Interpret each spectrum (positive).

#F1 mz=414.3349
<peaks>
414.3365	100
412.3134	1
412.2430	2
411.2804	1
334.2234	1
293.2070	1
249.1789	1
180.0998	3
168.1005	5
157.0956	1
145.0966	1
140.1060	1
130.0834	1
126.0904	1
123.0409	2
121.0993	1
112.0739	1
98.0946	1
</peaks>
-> Ion formula probably C27H44NO2+. A better scan would help confirm this. RT = 236 s.
Peak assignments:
- 414.3365: C27H44NO2+ precursor
- 180.0998: C10H14NO2+
- 168.1005: C9H14NO2+
- 140.1060: C8H14NO+
- 130.0834: C6H12NO2+
- 126.0904: C7H12NO+
- 123.0409: C7H7O2+
- 121.0993: C9H13+
- 112.0739: C6H10NO+
- 98.0946: C6H12N+
Chance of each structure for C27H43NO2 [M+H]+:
- Rubijervine, CC1CCC2C(C)C3C(CC4C5CC=C6CC(O)CCC6(C)C5CC(O)C43C)N2C1 (0.22)
- CC(CN1CCCC(=O)C1)C1CCC2C3CC=C4CC(O)CCC4(C)C3CCC12C (0.04)
- Leptinidine, CC1CC(O)C2C(C)C3C(CC4C5CC=C6CC(O)CCC6(C)C5CCC43C)N2C1 (0.03)
- CC(CN1CCC(=O)CC1)C1CCC2C3CC=C4CC(O)CCC4(C)C3CCC12C (0.03)
- none of these (0.68)

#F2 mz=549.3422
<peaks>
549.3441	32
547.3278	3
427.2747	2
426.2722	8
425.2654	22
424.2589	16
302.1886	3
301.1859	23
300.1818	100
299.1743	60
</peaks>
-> Ion C32H45N4O4+, likely [M+H]+ of C32H44N4O4; structure open. Likely class: Tetrapyrroles and derivatives. A better scan would help confirm this. RT = 239 s.
Peak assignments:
- 549.3441: C32H45N4O4+ precursor
- 425.2654: C27H37O4+

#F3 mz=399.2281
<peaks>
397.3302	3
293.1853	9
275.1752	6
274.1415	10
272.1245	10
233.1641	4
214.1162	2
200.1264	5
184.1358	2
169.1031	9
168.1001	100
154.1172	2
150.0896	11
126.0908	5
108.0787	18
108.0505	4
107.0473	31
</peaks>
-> Ion C23H31N2O4+, likely [M+H]+ of C23H30N2O4; structure open. RT = 241 s.
Peak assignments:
- 274.1415: C16H20NO3+
- 272.1245: C16H18NO3+
- 200.1264: C10H18NO3+
- 168.1001: C9H14NO2+
- 150.0896: C9H12NO+
- 126.0908: C7H12NO+
- 108.0787: C7H10N+
- 107.0473: C7H7O+

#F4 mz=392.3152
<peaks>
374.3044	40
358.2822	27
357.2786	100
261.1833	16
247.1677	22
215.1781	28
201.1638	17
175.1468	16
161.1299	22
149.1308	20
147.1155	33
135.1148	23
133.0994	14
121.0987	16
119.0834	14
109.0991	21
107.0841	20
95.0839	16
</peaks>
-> Ion C24H42NO3+, likely [M+H]+ of C24H41NO3; structure open. Likely class: Steroids and steroid derivatives. A better scan would help confirm this. RT = 251 s.
Peak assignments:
- 374.3044: C24H40NO2+ loss of H2O
- 357.2786: C24H37O2+ loss of H2O + NH3
- 261.1833: C17H25O2+
- 247.1677: C16H23O2+
- 215.1781: C16H23+
- 201.1638: C15H21+
- 175.1468: C13H19+
- 161.1299: C12H17+
- 149.1308: C11H17+
- 147.1155: C11H15+
- 135.1148: C10H15+
- 133.0994: C10H13+
- 121.0987: C9H13+
- 119.0834: C9H11+
- 109.0991: C8H13+
- 107.0841: C8H11+
- 95.0839: C7H11+
Chance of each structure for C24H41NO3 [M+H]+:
- CC(CCC(=O)O)C1CCC2C3C(O)CC4CC(N)CCC4(C)C3CCC12C (0.11)
- CC(CCC(=O)O)C1CCC2C3CCC4CC(N)CCC4(C)C3CC(O)C12C (0.07)
- none of these (0.82)

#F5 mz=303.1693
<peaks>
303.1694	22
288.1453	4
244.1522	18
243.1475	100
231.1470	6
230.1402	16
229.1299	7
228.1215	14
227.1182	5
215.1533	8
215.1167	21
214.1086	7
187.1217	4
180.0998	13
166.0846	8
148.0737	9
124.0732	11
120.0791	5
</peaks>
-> Tentatively CCC1=C(C)C(=O)NC1=Cc1[nH]c(C)c(CCC(=O)O)c1C or a related isomer (C17H22N2O3, [M+H]+). Likely class: Tetrapyrroles and derivatives. RT = 252 s.
Peak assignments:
- 303.1694: C17H23N2O3+ precursor
- 243.1475: C15H19N2O+ loss of C2H4O2
- 231.1470: C14H19N2O+ loss of C3H4O2
- 229.1299: C14H17N2O+ loss of C3H6O2
- 215.1533: C14H19N2+ loss of C3H4O3
- 215.1167: C13H15N2O+ loss of C4H8O2
- 180.0998: C10H14NO2+
- 166.0846: C9H12NO2+
- 148.0737: C9H10NO+
- 124.0732: C7H10NO+
- 120.0791: C8H10N+
Chance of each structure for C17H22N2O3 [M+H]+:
- CCC1=C(C)C(=O)NC1=Cc1[nH]c(C)c(CCC(=O)O)c1C (0.20)
- CCC1=C(CC)C(=Cc2[nH]cc(CCC(=O)O)c2C)NC1=O (0.04)
- CCC1=C(C)C(=O)NC1=Cc1cc(C)c(CCCC(=O)O)[nH]1 (0.03)
- none of these (0.73)

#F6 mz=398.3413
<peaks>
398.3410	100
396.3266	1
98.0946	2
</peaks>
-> Tentatively Solanidine, CC1CCC2C(C)C3C(CC4C5CC=C6CC(O)CCC6(C)C5CCC43C)N2C1 or a related isomer (C27H43NO, [M+H]+). A better scan would help confirm this. RT = 254 s.
Peak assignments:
- 398.3410: C27H44NO+ precursor
- 98.0946: C6H12N+
Chance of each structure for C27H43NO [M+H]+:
- Solanidine, CC1CCC2C(C)C3C(CC4C5CC=C6CC(O)CCC6(C)C5CCC43C)N2C1 (0.41)
- CC1CCC2C(C)C3CCC4C(CC5C4CCC4CC(=O)CCC45C)C3CN2C1 (in silico) (0.06)
- CC1CCC2C(C)C3CCC4C5CC=C6CC(O)CCC6(C)C5CCC34CN2C1 (0.03)
- none of these (0.50)

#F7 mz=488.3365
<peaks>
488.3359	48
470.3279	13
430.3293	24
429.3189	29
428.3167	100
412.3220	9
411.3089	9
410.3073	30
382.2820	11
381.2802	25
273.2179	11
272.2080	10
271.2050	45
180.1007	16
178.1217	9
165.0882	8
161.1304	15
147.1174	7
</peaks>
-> Ion C29H46NO5+, likely [M+H]+ of C29H45NO5; structure open. RT = 256 s

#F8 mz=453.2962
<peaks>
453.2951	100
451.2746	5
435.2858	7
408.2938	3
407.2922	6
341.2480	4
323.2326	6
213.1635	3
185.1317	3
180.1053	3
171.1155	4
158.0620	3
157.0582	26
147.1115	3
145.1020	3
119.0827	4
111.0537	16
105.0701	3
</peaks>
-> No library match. No formula scored well. Precursor loses H2O to 435.2858. RT = 263 s

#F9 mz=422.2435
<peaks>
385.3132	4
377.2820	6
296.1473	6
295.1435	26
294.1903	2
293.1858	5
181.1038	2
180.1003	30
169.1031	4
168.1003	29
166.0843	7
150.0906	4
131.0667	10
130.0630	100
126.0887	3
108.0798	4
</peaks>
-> Ion formula probably C25H32N3O3+. RT = 265 s.
Peak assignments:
- 180.1003: C10H14NO2+
- 168.1003: C9H14NO2+
- 166.0843: C9H12NO2+
- 130.0630: C9H8N+
- 108.0798: C7H10N+

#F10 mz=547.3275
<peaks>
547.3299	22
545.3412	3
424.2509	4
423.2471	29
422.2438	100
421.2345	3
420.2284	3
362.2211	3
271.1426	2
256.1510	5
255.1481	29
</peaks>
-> Ion C32H43N4O4+, likely [M+H]+ of C32H42N4O4; structure open. Likely class: Tetrapyrroles and derivatives. RT = 267 s.
Peak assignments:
- 255.1481: C16H19N2O+

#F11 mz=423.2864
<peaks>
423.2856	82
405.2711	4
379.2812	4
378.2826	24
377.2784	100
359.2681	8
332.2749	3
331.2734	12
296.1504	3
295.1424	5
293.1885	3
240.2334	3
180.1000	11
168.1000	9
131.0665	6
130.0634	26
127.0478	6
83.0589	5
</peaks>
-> Ion C23H39N2O5+, likely [M+H]+ of C23H38N2O5; structure open. RT = 273 s.
Peak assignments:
- 423.2856: C23H39N2O5+ precursor
- 405.2711: C23H37N2O4+ loss of H2O
- 377.2784: C22H37N2O3+ loss of CH2O2
- 359.2681: C22H35N2O2+ loss of CH2O2 + H2O
- 331.2734: C21H35N2O+ loss of C2H4O4
- 180.1000: C10H14NO2+
- 168.1000: C9H14NO2+
- 130.0634: C9H8N+
- 127.0478: C5H7N2O2+
- 83.0589: C4H7N2+

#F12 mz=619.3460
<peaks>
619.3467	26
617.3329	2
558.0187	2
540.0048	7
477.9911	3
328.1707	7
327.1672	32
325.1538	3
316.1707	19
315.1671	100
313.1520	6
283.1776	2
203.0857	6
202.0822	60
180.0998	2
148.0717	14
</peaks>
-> [M+Na]+ of C33H48N4O6, probably Stercobilinogen, CCC1C(=O)NC(Cc2[nH]c(Cc3[nH]c(CC4NC(=O)C(C)C4CC)c(C)c3CCC(=O)O)c(CCC(=O)O)c2C)C1C. RT = 278 s.
Chance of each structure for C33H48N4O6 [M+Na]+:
- Stercobilinogen, CCC1C(=O)NC(Cc2[nH]c(Cc3[nH]c(CC4NC(=O)C(C)C4CC)c(C)c3CCC(=O)O)c(CCC(=O)O)c2C)C1C (0.71)
- none of these (0.29)

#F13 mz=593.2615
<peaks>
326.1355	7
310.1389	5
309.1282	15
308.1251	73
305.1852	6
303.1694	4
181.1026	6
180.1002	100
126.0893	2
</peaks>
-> [2M+Na]+ of C17H19NO3, probably Piperine, O=C(C=CC=Cc1ccc2c(c1)OCO2)N1CCCCC1. Likely class: Benzodioxoles. Another ion of the same compound would help confirm this. RT = 286 s.
Peak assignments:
- 180.1002: C10H14NO2+

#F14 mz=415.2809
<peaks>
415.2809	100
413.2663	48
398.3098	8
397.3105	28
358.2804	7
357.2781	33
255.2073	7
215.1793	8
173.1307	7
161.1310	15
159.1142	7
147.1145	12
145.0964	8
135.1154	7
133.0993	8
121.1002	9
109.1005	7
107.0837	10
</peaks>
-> Ion formula C24H40NaO4+; adduct and structure open. Likely class: Steroids and steroid derivatives. RT = 311 s.
Peak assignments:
- 415.2809: C24H40NaO4+ precursor
- 357.2781: C24H37O2+ loss of H3NaO2
- 215.1793: C16H23+
- 173.1307: C13H17+
- 161.1310: C12H17+
- 135.1154: C10H15+
- 133.0993: C10H13+
- 121.1002: C9H13+
- 109.1005: C8H13+

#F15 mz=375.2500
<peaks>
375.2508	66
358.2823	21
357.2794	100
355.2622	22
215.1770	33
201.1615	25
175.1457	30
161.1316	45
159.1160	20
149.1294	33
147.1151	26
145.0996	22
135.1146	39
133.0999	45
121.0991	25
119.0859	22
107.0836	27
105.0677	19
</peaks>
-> Ion formula probably C23H35O4+. RT = 320 s.
Peak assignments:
- 375.2508: C23H35O4+ precursor
- 215.1770: C16H23+
- 201.1615: C15H21+
- 175.1457: C13H19+
- 161.1316: C12H17+
- 159.1160: C12H15+
- 149.1294: C11H17+
- 147.1151: C11H15+
- 145.0996: C11H13+
- 135.1146: C10H15+
- 133.0999: C10H13+
- 121.0991: C9H13+
- 119.0859: C9H11+
- 107.0836: C8H11+
- 105.0677: C8H9+

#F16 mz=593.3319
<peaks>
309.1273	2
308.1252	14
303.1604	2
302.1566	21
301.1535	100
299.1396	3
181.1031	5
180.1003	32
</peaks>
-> Tentatively Urobilinogen, CCC1=C(C)C(Cc2[nH]c(Cc3[nH]c(CC4NC(=O)C(C)=C4CC)c(C)c3CCC(=O)O)c(CCC(=O)O)c2C)NC1=O (C33H44N4O6, [M+H]+). Likely class: Tetrapyrroles and derivatives. RT = 338 s.
Peak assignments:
- 308.1252: C19H18NO3+
- 180.1003: C10H14NO2+
Chance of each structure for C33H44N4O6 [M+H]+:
- Urobilinogen, CCC1=C(C)C(Cc2[nH]c(Cc3[nH]c(CC4NC(=O)C(C)=C4CC)c(C)c3CCC(=O)O)c(CCC(=O)O)c2C)NC1=O (0.60)
- none of these (0.40)

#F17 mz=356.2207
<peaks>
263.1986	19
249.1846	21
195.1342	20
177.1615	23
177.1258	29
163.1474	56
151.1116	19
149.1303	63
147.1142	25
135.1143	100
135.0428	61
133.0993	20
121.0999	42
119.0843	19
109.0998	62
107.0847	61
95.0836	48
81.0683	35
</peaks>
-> Ion formula C22H30NO3+; adduct and structure open. Likely class: Benzodioxoles. A better scan would help confirm this. RT = 349 s.
Peak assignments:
- 263.1986: C17H27O2+ loss of C5H3NO
- 249.1846: C16H25O2+
- 195.1342: C12H19O2+
- 177.1615: C13H21+
- 177.1258: C12H17O+
- 163.1474: C12H19+
- 151.1116: C10H15O+
- 149.1303: C11H17+
- 147.1142: C11H15+
- 135.1143: C10H15+
- 135.0428: C8H7O2+
- 133.0993: C10H13+
- 121.0999: C9H13+
- 119.0843: C9H11+
- 109.0998: C8H13+
- 107.0847: C8H11+
- 95.0836: C7H11+
- 81.0683: C6H9+

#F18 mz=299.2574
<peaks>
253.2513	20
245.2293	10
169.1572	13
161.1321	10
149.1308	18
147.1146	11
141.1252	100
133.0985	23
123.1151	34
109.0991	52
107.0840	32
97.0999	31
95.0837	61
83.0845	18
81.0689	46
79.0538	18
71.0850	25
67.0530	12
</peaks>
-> Tentatively 10-Oxooctadecanoic acid, CCCCCCCCC(=O)CCCCCCCCC(=O)O (C18H34O3, [M+H]+). Likely class: Fatty Acyls. RT = 368 s.
Peak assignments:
- 253.2513: C17H33O+ loss of CH2O2
- 169.1572: C11H21O+
- 161.1321: C12H17+
- 149.1308: C11H17+
- 147.1146: C11H15+
- 141.1252: C9H17O+
- 133.0985: C10H13+
- 123.1151: C9H15+
- 109.0991: C8H13+
- 107.0840: C8H11+
- 97.0999: C7H13+
- 95.0837: C7H11+
- 83.0845: C6H11+
- 81.0689: C6H9+
- 79.0538: C6H7+
- 71.0850: C5H11+
- 67.0530: C5H7+
Chance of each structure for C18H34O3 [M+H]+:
- 10-Oxooctadecanoic acid, CCCCCCCCC(=O)CCCCCCCCC(=O)O (0.65)
- none of these (0.35)

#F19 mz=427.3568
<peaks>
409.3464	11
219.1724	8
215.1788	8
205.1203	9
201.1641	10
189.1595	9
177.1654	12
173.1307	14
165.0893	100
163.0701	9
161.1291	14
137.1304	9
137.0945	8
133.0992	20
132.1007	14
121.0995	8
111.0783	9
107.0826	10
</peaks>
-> Ion formula probably C29H47O2+. RT = 369 s.
Peak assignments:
- 409.3464: C29H45O+ loss of H2O
- 219.1724: C15H23O+
- 215.1788: C16H23+
- 205.1203: C13H17O2+
- 173.1307: C13H17+
- 165.0893: C10H13O2+
- 161.1291: C12H17+
- 137.1304: C10H17+
- 137.0945: C9H13O+
- 133.0992: C10H13+
- 121.0995: C9H13+
- 111.0783: C7H11O+
- 107.0826: C8H11+

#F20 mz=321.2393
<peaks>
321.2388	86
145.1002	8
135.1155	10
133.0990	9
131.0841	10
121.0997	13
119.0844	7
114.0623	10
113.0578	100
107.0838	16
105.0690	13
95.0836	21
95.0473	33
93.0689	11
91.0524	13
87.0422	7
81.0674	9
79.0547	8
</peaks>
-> Tentatively 10-Oxooctadecanoic acid, CCCCCCCCC(=O)CCCCCCCCC(=O)O (C18H34O3, [M+Na]+). Likely class: Fatty Acyls. Another ion of the same compound would help confirm this. RT = 369 s.
Peak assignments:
- 321.2388: C18H34NaO3+ precursor
- 145.1002: C11H13+
- 135.1155: C10H15+
- 131.0841: C10H11+
- 121.0997: C9H13+
- 119.0844: C9H11+
- 105.0690: C8H9+
- 93.0689: C7H9+
- 87.0422: C4H7O2+
- 79.0547: C6H7+

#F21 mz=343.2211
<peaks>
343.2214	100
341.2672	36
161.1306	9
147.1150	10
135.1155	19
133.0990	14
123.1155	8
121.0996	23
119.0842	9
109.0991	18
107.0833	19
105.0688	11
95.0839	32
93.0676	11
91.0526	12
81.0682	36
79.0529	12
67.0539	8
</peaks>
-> Ion formula probably C20H32NaO3+. Another ion of the same compound would help confirm this. RT = 371 s.
Peak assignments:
- 343.2214: C20H32NaO3+ precursor
- 161.1306: C12H17+
- 147.1150: C11H15+
- 135.1155: C10H15+
- 123.1155: C9H15+
- 121.0996: C9H13+
- 119.0842: C9H11+
- 105.0688: C8H9+
- 79.0529: C6H7+
- 67.0539: C5H7+

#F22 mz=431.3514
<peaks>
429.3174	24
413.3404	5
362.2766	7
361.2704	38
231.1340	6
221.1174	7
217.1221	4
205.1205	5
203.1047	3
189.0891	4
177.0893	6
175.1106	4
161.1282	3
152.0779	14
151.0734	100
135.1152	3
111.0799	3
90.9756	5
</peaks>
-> Ion formula probably C28H47O3+. RT = 377 s.
Peak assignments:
- 413.3404: C28H45O2+ loss of H2O
- 361.2704: C23H37O3+ loss of C5H10
- 231.1340: C15H19O2+
- 221.1174: C13H17O3+
- 217.1221: C14H17O2+
- 205.1205: C13H17O2+
- 177.0893: C11H13O2+
- 175.1106: C12H15O+
- 151.0734: C9H11O2+
Chance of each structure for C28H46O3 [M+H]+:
- Cc1c(O)cc2c(c1C)OC(C)(CCCC(C)CCCC(C)CCCC(C)C)CC2=O (0.08)
- Cc1c(O)cc2c(c1C)OC(C)(CCCC(C)CCCC(C)CCC1OC1(C)C)CC2 (in silico) (0.07)
- none of these (0.85)

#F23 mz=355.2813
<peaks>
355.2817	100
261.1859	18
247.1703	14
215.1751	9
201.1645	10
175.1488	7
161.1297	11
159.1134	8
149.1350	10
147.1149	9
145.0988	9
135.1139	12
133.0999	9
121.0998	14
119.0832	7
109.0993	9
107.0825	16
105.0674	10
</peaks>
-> Ion formula probably C21H39O4+. A better scan would help confirm this. RT = 387 s

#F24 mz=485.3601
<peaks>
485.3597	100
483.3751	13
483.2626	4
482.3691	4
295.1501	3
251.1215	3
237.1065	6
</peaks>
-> Ion formula probably C29H50NaO4+. Another ion of the same compound would help confirm this. RT = 416 s

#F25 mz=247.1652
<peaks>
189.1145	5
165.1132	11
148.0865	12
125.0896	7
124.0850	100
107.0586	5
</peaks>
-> Ion formula probably C12H19N6+. RT = 454 s.
Peak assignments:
- 165.1132: C8H13N4+ loss of C4H6N2
- 148.0865: C8H10N3+ loss of C4H9N3
- 124.0850: C6H10N3+
- 107.0586: C6H7N2+

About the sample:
Source: Homo sapiens
Mass spectrometer: maXis
Method: positive polarity, maXis Q-TOF
Material: homogenized human fecal material
Project: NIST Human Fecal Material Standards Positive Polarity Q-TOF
